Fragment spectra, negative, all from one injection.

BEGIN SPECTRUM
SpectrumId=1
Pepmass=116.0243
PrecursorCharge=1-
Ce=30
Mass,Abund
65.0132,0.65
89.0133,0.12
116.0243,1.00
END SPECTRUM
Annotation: Ion formula probably C6H2N3-. Possibly formed in the source. tR 46 s.

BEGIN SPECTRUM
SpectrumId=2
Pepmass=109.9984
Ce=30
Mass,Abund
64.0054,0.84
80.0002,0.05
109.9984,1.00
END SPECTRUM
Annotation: Ion C3N3O2-, likely [M-H]- of C3HN3O2; structure open. tR 46 s.

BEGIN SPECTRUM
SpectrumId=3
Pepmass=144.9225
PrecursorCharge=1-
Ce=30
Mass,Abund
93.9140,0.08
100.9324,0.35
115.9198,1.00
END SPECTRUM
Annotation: Reads as inorganic or metal-containing ion. This scan alone may not settle the call. Estimated probability 0.70. tR 46 s.

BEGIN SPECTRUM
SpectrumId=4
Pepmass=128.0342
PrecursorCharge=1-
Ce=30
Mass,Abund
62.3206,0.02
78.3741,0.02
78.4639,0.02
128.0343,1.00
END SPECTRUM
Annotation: Ion formula probably C5H6NO3-. This scan alone may not settle the call. tR 47 s.

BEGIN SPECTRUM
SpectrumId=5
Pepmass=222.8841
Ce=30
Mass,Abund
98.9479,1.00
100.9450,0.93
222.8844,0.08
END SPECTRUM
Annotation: Reads as inorganic or metal-containing ion. This scan alone may not settle the call. Estimated probability 0.78. tR 48 s.

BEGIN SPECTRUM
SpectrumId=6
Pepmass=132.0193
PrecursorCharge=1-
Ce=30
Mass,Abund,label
50.0022,0.17,C3N- loss of C3H2N2O
65.0132,1.00,C3HN2- loss of C3HNO
65.9972,0.18,C3NO- loss of C3H2N2
77.0133,0.58,C4HN2- loss of C2HNO
132.0194,0.31,C6H2N3O- (precursor)
END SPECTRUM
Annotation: Ion C6H2N3O-, likely [M-H]- of C6H3N3O; structure open. Estimated probability 0.83. tR 49 s.
Candidates for C6H3N3O [M-H]-, with the chance of each: 2-oxopropane-1,1,3-tricarbonitrile, N#CCC(=O)C(C#N)C#N 0.10 | 2-(iminomethylidene)-3-oxopentanedinitrile, N#CCC(=O)C(=C=N)C#N 0.05 | imidazo[4,5-c]pyridin-4-one, O=C1N=CC=C2N=CN=C12 0.05 | other 0.80

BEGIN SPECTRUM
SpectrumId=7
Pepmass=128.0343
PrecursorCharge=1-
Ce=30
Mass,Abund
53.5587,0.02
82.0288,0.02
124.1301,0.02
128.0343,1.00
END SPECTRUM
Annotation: Ion formula probably C5H6NO3-. This scan alone may not settle the call. tR 51 s.

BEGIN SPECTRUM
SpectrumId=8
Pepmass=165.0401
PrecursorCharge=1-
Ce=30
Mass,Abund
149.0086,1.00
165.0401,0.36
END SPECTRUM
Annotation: Formula candidates: C6H13OS2- (81% of fragment height). tR 52 s.

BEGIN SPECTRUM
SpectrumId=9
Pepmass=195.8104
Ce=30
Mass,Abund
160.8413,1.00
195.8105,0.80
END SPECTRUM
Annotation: Reads as inorganic or metal-containing ion. This scan alone may not settle the call. Estimated probability 0.78. tR 53 s.

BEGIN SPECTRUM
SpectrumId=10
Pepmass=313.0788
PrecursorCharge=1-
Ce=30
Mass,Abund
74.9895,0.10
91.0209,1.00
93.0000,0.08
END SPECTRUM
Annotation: Formula candidates: C11H21O6S2- (82% of fragment height); C12H17N4O2S2- (91% of fragment height). tR 53 s.

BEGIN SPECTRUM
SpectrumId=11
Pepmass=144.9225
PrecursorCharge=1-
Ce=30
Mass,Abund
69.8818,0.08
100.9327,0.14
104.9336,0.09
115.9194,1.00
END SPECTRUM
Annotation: Reads as inorganic or metal-containing ion. Estimated probability 0.65. tR 53 s.

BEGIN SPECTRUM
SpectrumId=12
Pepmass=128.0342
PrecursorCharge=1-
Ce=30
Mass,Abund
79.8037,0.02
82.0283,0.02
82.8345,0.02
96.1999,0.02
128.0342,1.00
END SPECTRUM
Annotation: Ion formula probably C5H6NO3-. This scan alone may not settle the call. tR 54 s.

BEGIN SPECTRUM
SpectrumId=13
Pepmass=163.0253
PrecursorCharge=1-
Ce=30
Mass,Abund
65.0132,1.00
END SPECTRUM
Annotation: The ion is C5H7O6-. Another ion of the same compound would help confirm this. Much of the strong signal is not assigned to this ion. tR 56 s.

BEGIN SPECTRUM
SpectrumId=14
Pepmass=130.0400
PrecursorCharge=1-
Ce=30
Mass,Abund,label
65.0131,0.05,C3HN2- loss of C4H3N
89.0133,1.00,
103.0290,0.10,
130.0401,0.86,C7H4N3- (precursor)
END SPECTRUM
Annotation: Ion C7H4N3-, likely [M-H]- of C7H5N3; structure open. Estimated probability 0.87. tR 57 s.

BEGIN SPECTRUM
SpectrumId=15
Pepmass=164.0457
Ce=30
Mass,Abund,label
65.0132,0.14,C3HN2- loss of C4H5NO2
66.0166,0.08,
91.0289,1.00,C5H3N2- loss of C2H3NO2
END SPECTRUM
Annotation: Ion formula probably C7H6N3O2-. Another ion of the same compound would help confirm this. Estimated probability 0.82. tR 57 s.

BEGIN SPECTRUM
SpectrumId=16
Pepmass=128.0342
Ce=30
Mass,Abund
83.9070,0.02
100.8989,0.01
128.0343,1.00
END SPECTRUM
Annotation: Ion formula probably C5H6NO3-. This scan alone may not settle the call. tR 57 s.

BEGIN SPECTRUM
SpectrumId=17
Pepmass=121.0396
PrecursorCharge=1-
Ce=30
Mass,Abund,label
65.9972,0.07,C3NO- loss of C3H5N
77.0133,0.04,C4HN2- loss of C2H4O
80.0128,0.17,C4H2NO- loss of C2H3N
94.0286,0.67,C5H4NO- loss of HCN
121.0396,1.00,C6H5N2O- (precursor)
END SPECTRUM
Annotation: Ion C6H5N2O-, likely [M-H]- of C6H6N2O; structure open. Estimated probability 0.87. tR 57 s.

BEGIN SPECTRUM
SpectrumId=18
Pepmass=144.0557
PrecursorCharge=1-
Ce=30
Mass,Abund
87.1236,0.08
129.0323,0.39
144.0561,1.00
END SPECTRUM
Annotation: Ion C8H6N3-, likely [M-H]- of C8H7N3; structure open. This scan alone may not settle the call. Estimated probability 0.78. tR 58 s.

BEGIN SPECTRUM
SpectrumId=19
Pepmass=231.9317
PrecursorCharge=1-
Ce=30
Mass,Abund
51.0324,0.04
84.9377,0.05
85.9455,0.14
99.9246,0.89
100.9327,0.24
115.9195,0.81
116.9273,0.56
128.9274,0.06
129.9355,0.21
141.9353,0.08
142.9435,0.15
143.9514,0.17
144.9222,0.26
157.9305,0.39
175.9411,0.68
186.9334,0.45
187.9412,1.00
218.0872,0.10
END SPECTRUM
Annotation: Reads as inorganic or metal-containing ion. Estimated probability 0.80. tR 58 s.

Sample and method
Organism: Arabidopsis thaliana
Mass spectrometer: Thermo Q Exactive HF hybrid Orbitrap
Material: plant tissue
Method: HILIC amide, negative mode
Study: Arabidopsis Nit1 knockout metabolomics
